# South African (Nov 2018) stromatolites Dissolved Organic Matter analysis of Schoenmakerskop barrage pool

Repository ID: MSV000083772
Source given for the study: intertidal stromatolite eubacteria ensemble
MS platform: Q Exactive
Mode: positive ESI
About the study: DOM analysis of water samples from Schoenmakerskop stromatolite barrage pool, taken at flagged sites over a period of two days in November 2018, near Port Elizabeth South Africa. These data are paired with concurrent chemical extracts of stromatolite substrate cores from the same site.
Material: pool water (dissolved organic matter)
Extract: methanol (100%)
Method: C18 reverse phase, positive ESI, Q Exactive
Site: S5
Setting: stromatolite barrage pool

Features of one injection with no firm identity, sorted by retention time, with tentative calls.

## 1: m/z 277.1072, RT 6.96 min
**High [50-100%]** 157.101 [C12H13+],159.117 [C12H15+],203.105,217.122,231.114,231.138,259.097 [C15H15O4+ (loss of H2O)],259.133,277.107 [C15H17O5+ precursor]
**Mid [15-50%]** 105.070 [C8H9+],107.086 [C8H11+],119.086 [C9H11+],161.096 [C11H13O+],171.117 [C13H15+],172.076,175.111 [C12H15O+],205.159,231.102 [C14H15O3+ (loss of CH2O2)]
Call: Composition C15H17O5+; not identified further.

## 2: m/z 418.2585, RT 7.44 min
**High [50-100%]** 135.080,418.261 [C24H36NO5+ precursor]
**Mid [15-50%]** 95.085 [C7H11+],107.086 [C8H11+],109.065 [C7H9O+],109.101 [C8H13+],121.101,161.096 [C11H13O+],173.096 [C12H13O+],209.117 [C12H17O3+],337.180 [C22H25O3+ (loss of C2H11NO2)],355.155,376.212 [C21H30NO5+ (loss of C3H6)],383.142,383.189,400.173,401.148,401.201
Call: Ion formula probably C24H36NO5+.

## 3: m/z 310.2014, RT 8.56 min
**High [50-100%]** 116.071 [C5H10NO2+],275.202,292.191 [C17H26NO3+ (loss of H2O)],293.211
**Mid [15-50%]** 81.070 [C6H9+],85.065 [C5H9O+],93.070 [C7H9+],95.086 [C7H11+],113.096 [C7H13O+],127.075 [C7H11O2+],137.060 [C8H9O2+],137.096 [C9H13O+],159.117 [C12H15+],175.112 [C12H15O+],208.133 [C12H18NO2+],219.138 [C14H19O2+ (loss of C3H9NO2)],237.148 [C14H21O3+ (loss of C3H7NO)],310.204 [C17H28NO4+ precursor]
Call: Composition C17H28NO4+; not identified further.

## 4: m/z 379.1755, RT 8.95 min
**High [50-100%]** 83.049 [C5H7O+]
**Mid [15-50%]** 81.070 [C6H9+],93.070 [C7H9+],95.086 [C7H11+],105.070 [C8H9+],107.086 [C8H11+],109.101 [C8H13+],119.085 [C9H11+],121.101,123.080,133.101 [C10H13+],149.096 [C10H13O+],157.101 [C12H13+],159.117 [C12H15+],189.127 [C13H17O+],215.107 [C14H15O2+],279.122 [C15H19O5+],361.203
Call: C20H27O7+; most likely C20H26O7 as [M+H]+. No structure assigned.
Structure candidates for C20H26O7 [M+H]+, most likely first: CC=C(C)C(=O)OC(C1=C(C)C(=O)OC1O)C1(C)C(C)CCC2OC21C=O, p=6%; CC(C)=CC(=O)OC(C1=C(C)C(=O)OC1O)C1(C)C(C)CCC2OC21C=O, p=5%; none of these, p=89%

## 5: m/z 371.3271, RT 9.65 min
**High [50-100%]** 268.264 [C17H34NO+]
**Low [0-15%]** 81.070 [C6H9+],93.070 [C7H9+],95.085 [C7H11+],105.070 [C8H9+],107.086 [C8H11+],109.101 [C8H13+],119.086 [C9H11+],121.101,123.080,133.101 [C10H13+],145.101 [C11H13+],353.174,353.211
Call: Ion formula probably C21H43N2O3+.

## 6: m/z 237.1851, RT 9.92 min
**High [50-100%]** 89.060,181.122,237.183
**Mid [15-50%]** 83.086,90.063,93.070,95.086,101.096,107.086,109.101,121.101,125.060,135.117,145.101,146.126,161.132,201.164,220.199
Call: Tentative formulas, best first: C15H25O2+ 0.89. If C15H25O2+: assigned ions: 201.164 C15H21+, 181.122 C11H17O2+, 161.132 C12H17+, 135.117 C10H15+, 125.060 C7H9O2+, 109.101 C8H13+, 107.086 C8H11+, 101.096 C6H13O+, 95.086 C7H11+, 93.070 C7H9+, 83.086 C6H11+. Neutral losses: 2 H2O to 201.164, C4H8 to 181.122.

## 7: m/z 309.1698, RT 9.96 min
**High [50-100%]** 225.112 [C12H17O4+ (loss of C5H8O)],253.143 [C14H21O4+ (loss of C3H4O)]
**Mid [15-50%]** 121.101,123.080,193.122 [C12H17O2+],197.081 [C10H13O4+],207.101 [C12H15O3+]
**Low [0-15%]** 81.070 [C6H9+],93.070 [C7H9+],95.086 [C7H11+],107.085 [C8H11+],109.101 [C8H13+],111.080 [C7H11O+],119.086 [C9H11+],133.101 [C10H13+],137.060 [C8H9O2+],147.117 [C11H15+],163.112 [C11H15O+]
Call: Ion formula probably C17H25O5+.

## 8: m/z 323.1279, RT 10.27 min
**High [50-100%]** 207.101 [C12H15O3+],235.096 [C13H15O4+ (loss of C7H4)],251.070 [C16H11O3+ (loss of C4H8O)]
**Mid [15-50%]** 267.122,291.195
**Low [0-15%]** 81.070 [C6H9+],93.070 [C7H9+],95.085 [C7H11+],107.085 [C8H11+],109.065 [C7H9O+],109.101 [C8H13+],115.039 [C5H7O3+],119.085 [C9H11+],121.101,123.117,133.101 [C10H13+],179.107,291.102 [C19H15O3+ (loss of CH4O)]
Call: Tentatively Pyranocoumarin, COC1(C)CC(c2ccccc2)c2c(c3ccccc3oc2=O)O1 (C20H18O4, [M+H]+).
Structure candidates for C20H18O4 [M+H]+, most likely first: Pyranocoumarin, COC1(C)CC(c2ccccc2)c2c(c3ccccc3oc2=O)O1, p=69%; none of these, p=31%

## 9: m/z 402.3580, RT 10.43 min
**High [50-100%]** 283.263 [C18H35O2+]
**Mid [15-50%]** 201.077,402.357 [C23H48NO4+ precursor]
**Low [0-15%]** 83.086 [C6H11+],84.089,95.086 [C7H11+],98.984,100.989,101.096 [C6H13O+],102.100,199.073,200.076,202.081,301.167,302.170
Call: C23H48NO4+; most likely C23H48NO4 as [M]+. No structure assigned.
Structure candidates for C23H48NO4 [M]+, most likely first: 2-hexadecanoyloxyethyl-bis(2-hydroxyethyl)-methylazanium, CCCCCCCCCCCCCCCC(=O)OCC[N+](C)(CCO)CCO, p=16%; none of these, p=84%

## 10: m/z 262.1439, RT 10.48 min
**High [50-100%]** 262.144 [C15H20NO3+ precursor]
**Mid [15-50%]** 221.117 [C13H17O3+ (loss of C2H3N)]
**Low [0-15%]** 81.070 [C6H9+],95.085 [C7H11+],107.085 [C8H11+],119.085 [C9H11+],133.101 [C10H13+],148.087,160.120,161.096 [C11H13O+],165.055 [C9H9O3+ (loss of C6H11N)],174.136,179.106 [C11H15O2+ (loss of C4H5NO)],204.182,221.190,244.177,244.213,247.121
Call: Ion formula probably C15H20NO3+.

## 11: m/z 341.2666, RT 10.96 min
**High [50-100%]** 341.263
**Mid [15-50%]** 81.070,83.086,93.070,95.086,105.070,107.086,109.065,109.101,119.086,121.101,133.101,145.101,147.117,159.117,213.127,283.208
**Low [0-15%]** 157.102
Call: Tentative formulas, best first: C18H38NaO4+ 0.09. Fragments with one fitting formula: 133.101 C10H13+, 119.086 C9H11+, 109.101 C8H13+, 109.065 C7H9O+, 107.086 C8H11+, 105.070 C8H9+, 95.086 C7H11+, 93.070 C7H9+, 83.086 C6H11+, 81.070 C6H9+.

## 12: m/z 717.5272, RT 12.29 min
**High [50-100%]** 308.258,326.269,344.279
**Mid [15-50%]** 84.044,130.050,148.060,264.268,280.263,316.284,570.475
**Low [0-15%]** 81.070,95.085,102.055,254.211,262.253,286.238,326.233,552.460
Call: Tentative formulas, best first: C38H73N2O10+ 0.10. Fragments with one fitting formula: 148.060 C5H10NO4+, 130.050 C5H8NO3+, 102.055 C4H8NO2+, 95.085 C7H11+, 84.044 C4H6NO+, 81.070 C6H9+. Possible markers: 84.044 (glutamate or glutamine fragment).

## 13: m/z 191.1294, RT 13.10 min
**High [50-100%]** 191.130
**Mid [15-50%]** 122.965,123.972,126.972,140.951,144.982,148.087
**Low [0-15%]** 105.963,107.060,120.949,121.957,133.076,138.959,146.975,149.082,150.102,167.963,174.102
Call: Ion formula probably C10H15N4+. This scan alone may not settle the call. Some main peaks are unassigned, so the spectrum may be mixed.

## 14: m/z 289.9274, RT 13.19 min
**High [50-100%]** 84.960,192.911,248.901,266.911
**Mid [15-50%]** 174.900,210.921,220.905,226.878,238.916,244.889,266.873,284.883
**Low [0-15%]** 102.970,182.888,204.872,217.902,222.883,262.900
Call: Likely inorganic or metal-containing ion.
